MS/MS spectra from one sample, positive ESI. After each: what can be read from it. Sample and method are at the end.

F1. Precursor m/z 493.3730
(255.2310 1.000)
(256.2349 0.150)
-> [M+H]+ of C26H52O8; a weak lead is CCCCCCCCCCCCCC(=O)OCCOCCOCCOCCOCCOCCO or something close to it. tR 5.3 min.
Chance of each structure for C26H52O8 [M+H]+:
  68% CCCCCCCCCCCCCC(=O)OCCOCCOCCOCCOCCOCCO
  32% other
Peak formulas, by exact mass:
  255.2310 C16H31O2+

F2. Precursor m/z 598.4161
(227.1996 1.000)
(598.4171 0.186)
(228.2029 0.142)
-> [M+NH4]+ of C29H56O11; a weak lead is CCCCCCCCCCCC(=O)OCCOCCOCCOCCOCCOCCOCCOCCC(=O)O or something close to it. tR 4.9 min.
Chance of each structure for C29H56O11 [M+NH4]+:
  34% CCCCCCCCCCCC(=O)OCCOCCOCCOCCOCCOCCOCCOCCC(=O)O
  11% CCCCCCCCCCCC(=O)OCCOCCOCCOCCOCCOCCOCCOCC(=O)OC
  55% other
Peak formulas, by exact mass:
  227.1996 C14H27O2+
  598.4171 C29H60NO11+ precursor

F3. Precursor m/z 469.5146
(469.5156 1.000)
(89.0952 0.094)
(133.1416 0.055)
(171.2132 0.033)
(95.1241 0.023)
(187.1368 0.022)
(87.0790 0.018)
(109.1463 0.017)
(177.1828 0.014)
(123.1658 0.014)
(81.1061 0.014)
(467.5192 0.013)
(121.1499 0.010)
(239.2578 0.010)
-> Small ions: 89.0952 C5H13O+. tR 6.1 min.

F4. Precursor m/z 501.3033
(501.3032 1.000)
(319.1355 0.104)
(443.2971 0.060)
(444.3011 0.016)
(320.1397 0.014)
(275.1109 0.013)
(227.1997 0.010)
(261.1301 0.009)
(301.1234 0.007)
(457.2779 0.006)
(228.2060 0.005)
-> Candidate ion formulas, none certain: C24H46NaO9+ 0.30. tR 4.6 min.

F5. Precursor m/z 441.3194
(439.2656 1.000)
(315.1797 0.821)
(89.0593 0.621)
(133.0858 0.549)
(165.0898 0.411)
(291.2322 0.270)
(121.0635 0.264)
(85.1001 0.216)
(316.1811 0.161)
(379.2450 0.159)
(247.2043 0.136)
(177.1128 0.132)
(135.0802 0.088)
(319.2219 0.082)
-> Best ion formula, uncertain: C25H45O6+. tR 4.8 min.
Peak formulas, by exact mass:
  85.1001 C6H13+
  121.0635 C8H9O+
  135.0802 C9H11O+
  165.0898 C10H13O2+
  247.2043 C17H27O+ (C8H18O5 lost)
  315.1797 C16H27O6+ (C9H18 lost)
  379.2450 C22H35O5+ (C3H10O lost)

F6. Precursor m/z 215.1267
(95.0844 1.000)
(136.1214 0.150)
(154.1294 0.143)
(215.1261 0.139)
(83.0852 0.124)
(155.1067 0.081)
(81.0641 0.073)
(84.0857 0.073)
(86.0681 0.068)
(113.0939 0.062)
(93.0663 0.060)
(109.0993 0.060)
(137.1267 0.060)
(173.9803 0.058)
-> C11H19O4+; most likely C11H18O4 as [M+H]+. No structure assigned. A better scan would help confirm this. tR 3.1 min.
Chance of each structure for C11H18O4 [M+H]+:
  8% [2-(acetyloxymethyl)cyclopentyl]methyl acetate, CC(=O)OCC1CCCC1COC(C)=O
  5% [1-(acetyloxymethyl)cyclopentyl]methyl acetate, CC(=O)OCC1(COC(C)=O)CCCC1
  3% [(1R,2R)-2-acetyloxycycloheptyl] acetate, CC(=O)OC1CCCCCC1OC(C)=O
  84% other
Peak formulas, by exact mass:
  83.0852 C6H11+ (C5H8O4 lost)
  95.0844 C7H11+ (C4H8O4 lost)
  109.0993 C8H13+ (C3H6O4 lost)
  215.1261 C11H19O4+ precursor

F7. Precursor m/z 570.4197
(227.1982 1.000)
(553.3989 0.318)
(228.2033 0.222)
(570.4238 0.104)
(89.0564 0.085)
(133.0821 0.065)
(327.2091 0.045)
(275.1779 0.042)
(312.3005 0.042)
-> Likely CCCCCCCCCCCC(=O)OCCOCCOCCOCCOCCOCCOCCOCCO or a close isomer (C28H56O10, [M+NH4]+). tR 11.7 min.
Chance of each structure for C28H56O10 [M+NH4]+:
  71% CCCCCCCCCCCC(=O)OCCOCCOCCOCCOCCOCCOCCOCCO
  29% other
Peak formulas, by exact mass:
  227.1982 C14H27O2+
  275.1779 C21H23+

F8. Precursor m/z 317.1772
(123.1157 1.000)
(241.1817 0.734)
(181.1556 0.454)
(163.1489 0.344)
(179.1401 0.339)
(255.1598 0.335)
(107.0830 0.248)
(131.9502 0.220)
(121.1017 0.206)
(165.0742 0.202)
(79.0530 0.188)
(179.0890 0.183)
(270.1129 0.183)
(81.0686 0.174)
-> Small ions: 123.1157 C9H15+, 81.0686 C6H9+, 79.0530 C6H7+. tR 3.5 min.

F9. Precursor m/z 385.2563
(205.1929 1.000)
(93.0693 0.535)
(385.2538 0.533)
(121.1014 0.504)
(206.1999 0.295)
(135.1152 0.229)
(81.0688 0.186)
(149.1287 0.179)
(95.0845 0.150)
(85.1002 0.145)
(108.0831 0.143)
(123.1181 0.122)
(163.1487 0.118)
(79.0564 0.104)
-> Best ion formula, uncertain: C21H37O6+. A better scan would help confirm this. tR 4.8 min.
Peak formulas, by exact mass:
  81.0688 C6H9+
  85.1002 C6H13+
  93.0693 C7H9+
  95.0845 C7H11+
  135.1152 C10H15+
  205.1929 C15H25+ (C6H12O6 lost)
  385.2538 C21H37O6+ precursor

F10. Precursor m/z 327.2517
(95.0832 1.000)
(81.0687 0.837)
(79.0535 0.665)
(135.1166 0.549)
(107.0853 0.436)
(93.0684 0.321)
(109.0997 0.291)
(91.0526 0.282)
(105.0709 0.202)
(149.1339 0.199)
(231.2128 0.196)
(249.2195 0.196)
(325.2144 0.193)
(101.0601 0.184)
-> C19H35O4+; most likely C19H34O4 as [M+H]+. No structure assigned. tR 4.3 min.
Chance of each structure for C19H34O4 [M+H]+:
  30% Avocadyne Acetate, C#CCCCCCCCCCCCC(O)CC(O)COC(C)=O
  5% 1,2-dihydroxyheptadec-16-yn-4-yl acetate, C#CCCCCCCCCCCCC(CC(O)CO)OC(C)=O
  65% other
Peak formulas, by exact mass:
  79.0535 C6H7+
  81.0687 C6H9+
  91.0526 C7H7+
  93.0684 C7H9+
  107.0853 C8H11+
  109.0997 C8H13+
  135.1166 C10H15+ (C9H20O4 lost)
  249.2195 C17H29O+ (C2H6O3 lost)

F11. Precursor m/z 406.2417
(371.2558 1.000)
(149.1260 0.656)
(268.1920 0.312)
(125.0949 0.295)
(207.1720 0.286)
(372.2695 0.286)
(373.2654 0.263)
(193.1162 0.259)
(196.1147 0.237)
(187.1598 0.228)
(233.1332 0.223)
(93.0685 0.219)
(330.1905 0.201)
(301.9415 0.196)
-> Best ion formula, uncertain: C19H36NO8+. A better scan would help confirm this. Much of the strong signal is not assigned to this ion. tR 3.6 min.

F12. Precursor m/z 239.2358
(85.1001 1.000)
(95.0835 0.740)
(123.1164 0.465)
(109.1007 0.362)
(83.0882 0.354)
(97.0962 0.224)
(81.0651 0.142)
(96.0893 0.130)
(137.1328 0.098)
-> [M+H-H2O]+ of C16H32O2; a weak lead is Palmitic acid, CCCCCCCCCCCCCCCC(=O)O or something close to it. A better scan would help confirm this. tR 6.6 min.
Chance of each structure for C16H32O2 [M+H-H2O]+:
  58% Palmitic acid, CCCCCCCCCCCCCCCC(=O)O
  42% other
Peak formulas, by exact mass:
  85.1001 C6H13+ (C10H18O lost)
  109.1007 C8H13+ (C8H18O lost)
  123.1164 C9H15+ (C7H16O lost)

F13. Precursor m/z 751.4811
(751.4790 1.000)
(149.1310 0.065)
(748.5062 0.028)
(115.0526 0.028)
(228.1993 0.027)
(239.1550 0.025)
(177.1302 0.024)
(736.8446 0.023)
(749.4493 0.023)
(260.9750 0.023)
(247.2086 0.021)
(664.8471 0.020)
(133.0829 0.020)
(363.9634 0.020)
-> Small ions: 149.1310 C11H17+, 115.0526 C9H7+. tR 11.6 min.

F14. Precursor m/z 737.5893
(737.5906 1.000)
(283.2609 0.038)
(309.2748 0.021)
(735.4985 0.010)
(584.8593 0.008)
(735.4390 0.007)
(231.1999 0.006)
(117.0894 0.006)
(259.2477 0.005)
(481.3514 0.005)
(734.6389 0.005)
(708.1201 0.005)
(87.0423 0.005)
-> Small ions: 87.0423 C4H7O2+. Candidate ion formulas, none certain: C44H81O8+ 0.08. tR 10.0 min.

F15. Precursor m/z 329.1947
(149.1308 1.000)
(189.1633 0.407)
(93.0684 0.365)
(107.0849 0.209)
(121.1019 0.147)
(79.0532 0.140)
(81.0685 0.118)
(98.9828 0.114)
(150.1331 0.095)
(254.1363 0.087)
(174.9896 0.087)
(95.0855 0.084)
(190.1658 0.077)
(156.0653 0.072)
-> C17H29O6+; most likely C17H28O6 as [M+H]+. No structure assigned. tR 3.5 min.
Peak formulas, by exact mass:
  79.0532 C6H7+
  81.0685 C6H9+
  93.0684 C7H9+
  95.0855 C7H11+
  107.0849 C8H11+
  149.1308 C11H17+ (C6H12O6 lost)
  189.1633 C14H21+ (C3H8O6 lost)

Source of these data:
Sample origin: Homo sapiens
Mass spectrometer: maXis
Method: RP C18 LC-MS/MS positive, maXis qTOF
Extract: 90% ethanol
Material: feces (swab extract)
Title: AMG 500 antibiotics 09222016
Accession: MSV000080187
